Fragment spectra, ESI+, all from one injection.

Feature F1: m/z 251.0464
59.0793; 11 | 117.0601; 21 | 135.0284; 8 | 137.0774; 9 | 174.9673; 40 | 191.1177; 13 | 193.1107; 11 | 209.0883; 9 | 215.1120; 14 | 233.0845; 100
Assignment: Likely inorganic or metal-containing ion. A better scan would help confirm this. (p = 0.78). Retention 87 s.

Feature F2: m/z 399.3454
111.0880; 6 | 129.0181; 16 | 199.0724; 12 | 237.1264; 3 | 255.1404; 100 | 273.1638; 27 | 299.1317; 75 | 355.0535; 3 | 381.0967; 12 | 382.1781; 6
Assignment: Tentative composition C24H47O4+. Some main peaks are unassigned, so the spectrum may be mixed. Retention 88 s.

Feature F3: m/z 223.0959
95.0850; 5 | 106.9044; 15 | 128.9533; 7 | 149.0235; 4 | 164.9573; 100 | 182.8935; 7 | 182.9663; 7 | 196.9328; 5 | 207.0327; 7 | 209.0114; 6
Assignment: Tentative composition C12H15O4+. The call may need more than this one scan. Some main peaks are unassigned, so the spectrum may be mixed. Retention 88 s.

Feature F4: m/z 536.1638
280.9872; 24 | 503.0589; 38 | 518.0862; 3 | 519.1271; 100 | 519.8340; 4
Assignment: Likely siloxane background ion. A better scan would help confirm this. (p = 0.93). Retention 96 s.

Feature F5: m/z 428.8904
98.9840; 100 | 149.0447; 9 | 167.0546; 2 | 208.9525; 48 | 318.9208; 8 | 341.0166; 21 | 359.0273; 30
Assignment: [M+H]+ of C9H15Cl6O4P; probably Tris(1,3-dichloro-2-propyl) phosphate, O=P(OC(CCl)CCl)(OC(CCl)CCl)OC(CCl)CCl or a near isomer. (p = 0.77). Retention 103 s.
Peaks: m/z 208.9525 C3H8Cl2O4P+
Structure candidates for C9H15Cl6O4P [M+H]+, most likely first: Tris(1,3-dichloro-2-propyl) phosphate, O=P(OC(CCl)CCl)(OC(CCl)CCl)OC(CCl)CCl: 0.40; none of these: 0.60

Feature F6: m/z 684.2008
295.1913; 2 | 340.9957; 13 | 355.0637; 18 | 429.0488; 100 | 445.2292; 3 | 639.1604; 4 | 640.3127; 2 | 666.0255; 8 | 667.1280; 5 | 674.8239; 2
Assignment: Likely siloxane background ion. A better scan would help confirm this. (p = 0.93). Retention 107 s.

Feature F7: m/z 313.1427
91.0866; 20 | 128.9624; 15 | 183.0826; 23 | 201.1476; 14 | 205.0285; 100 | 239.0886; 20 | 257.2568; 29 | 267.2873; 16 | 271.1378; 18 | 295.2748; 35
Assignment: Tentative composition C19H21O4+. A better scan would help confirm this. Some main peaks are unassigned, so the spectrum may be mixed. Retention 109 s.

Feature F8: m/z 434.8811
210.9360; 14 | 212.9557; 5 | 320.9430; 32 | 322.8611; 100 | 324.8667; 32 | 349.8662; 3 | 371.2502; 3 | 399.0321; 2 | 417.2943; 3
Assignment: Likely inorganic or metal-containing ion. A better scan would help confirm this. (p = 0.63). Retention 114 s.

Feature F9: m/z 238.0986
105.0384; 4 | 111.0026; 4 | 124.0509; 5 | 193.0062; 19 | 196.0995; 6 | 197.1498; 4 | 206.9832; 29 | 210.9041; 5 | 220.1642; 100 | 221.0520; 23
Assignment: Composition C13H17ClNO+; not identified further. A better scan would help confirm this. Some main peaks are unassigned, so the spectrum may be mixed. Retention 115 s.

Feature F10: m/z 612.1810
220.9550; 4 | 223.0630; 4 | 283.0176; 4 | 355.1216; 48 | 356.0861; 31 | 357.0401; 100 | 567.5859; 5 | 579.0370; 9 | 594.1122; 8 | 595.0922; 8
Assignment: Likely siloxane background ion. A better scan would help confirm this. (p = 0.89). Retention 123 s.

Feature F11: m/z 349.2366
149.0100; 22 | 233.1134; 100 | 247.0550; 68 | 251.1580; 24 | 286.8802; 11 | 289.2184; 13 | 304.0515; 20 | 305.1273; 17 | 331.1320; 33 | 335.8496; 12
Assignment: Tentative composition C21H33O4+. A better scan would help confirm this. Some main peaks are unassigned, so the spectrum may be mixed. Retention 126 s.

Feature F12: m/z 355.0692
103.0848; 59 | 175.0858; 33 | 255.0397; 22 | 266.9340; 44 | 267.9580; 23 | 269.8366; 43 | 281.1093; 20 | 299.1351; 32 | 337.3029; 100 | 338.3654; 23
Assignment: Likely siloxane background ion. A better scan would help confirm this. (p = 0.93). Retention 127 s.

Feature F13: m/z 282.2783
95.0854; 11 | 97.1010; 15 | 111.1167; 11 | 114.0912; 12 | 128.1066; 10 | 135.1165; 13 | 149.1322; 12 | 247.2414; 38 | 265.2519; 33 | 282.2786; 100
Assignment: Tentatively the lipid FA 18:1 amide (C18H35NO, [M+H]+). (p = 0.53). Retention 131 s.
Peaks: m/z 282.2786 C18H36NO+ precursor; m/z 265.2519 C18H33O+ (loss of NH3); m/z 247.2414 C18H31+ (loss of H2O + NH3); m/z 149.1322 C11H17+; m/z 135.1165 C10H15+; m/z 128.1066 C7H14NO+; m/z 114.0912 C6H12NO+; m/z 111.1167 C8H15+; m/z 97.1010 C7H13+; m/z 95.0854 C7H11+

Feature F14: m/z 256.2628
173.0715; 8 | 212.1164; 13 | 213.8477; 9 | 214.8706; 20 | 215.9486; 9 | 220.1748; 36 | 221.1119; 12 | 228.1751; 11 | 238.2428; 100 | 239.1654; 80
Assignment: Tentative composition C16H34NO+. A better scan would help confirm this. Some main peaks are unassigned, so the spectrum may be mixed. Retention 134 s.

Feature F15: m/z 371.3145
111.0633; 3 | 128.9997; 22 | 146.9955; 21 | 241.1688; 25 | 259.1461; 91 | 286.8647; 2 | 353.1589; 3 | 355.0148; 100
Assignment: Composition C22H43O4+; not identified further. A better scan would help confirm this. Some main peaks are unassigned, so the spectrum may be mixed. Retention 135 s.

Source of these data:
Organism: Mus musculus
MS platform: LTQ Orbitrap Velos
Study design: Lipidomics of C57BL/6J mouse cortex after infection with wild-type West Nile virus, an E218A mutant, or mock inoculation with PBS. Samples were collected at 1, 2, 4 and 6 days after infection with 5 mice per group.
Sample: method: LC-MS/MS lipidomics, positive mode, C18 150 mm; extract: MPLEx chloroform/methanol, lipid phase; treatment: wild-type West Nile virus; strain: C57BL/6J; material: brain cortex; time: 1 days
Data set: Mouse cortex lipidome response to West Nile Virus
Tags: omics, lipidomics, WNV
